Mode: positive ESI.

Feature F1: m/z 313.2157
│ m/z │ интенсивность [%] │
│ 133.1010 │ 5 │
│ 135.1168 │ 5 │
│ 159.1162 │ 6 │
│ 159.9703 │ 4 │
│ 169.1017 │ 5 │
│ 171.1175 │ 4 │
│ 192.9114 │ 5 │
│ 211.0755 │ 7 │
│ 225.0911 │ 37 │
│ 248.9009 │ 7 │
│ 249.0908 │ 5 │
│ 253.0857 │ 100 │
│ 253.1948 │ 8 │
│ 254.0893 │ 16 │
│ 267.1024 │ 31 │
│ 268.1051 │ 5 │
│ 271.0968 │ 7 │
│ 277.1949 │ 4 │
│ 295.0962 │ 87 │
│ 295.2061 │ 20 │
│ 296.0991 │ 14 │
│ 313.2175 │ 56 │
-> Ion formula C21H29O2+; adduct and structure open. A better scan would help confirm this. Some main peaks are unassigned, so the spectrum may be mixed. RT 202 s.

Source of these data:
Sample origin: Rattus norvegicus
MS platform: Q Exactive
Preparation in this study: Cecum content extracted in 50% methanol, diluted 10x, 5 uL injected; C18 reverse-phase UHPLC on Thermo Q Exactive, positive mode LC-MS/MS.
This injection: material: cecum; extract: 50% MeOH; setting: site MI; method: C18 reverse phase, positive mode, Q Exactive
Project: CMI - SEED - Cecum Metabolomics
Tags: rat, cecum, SEED, CMI
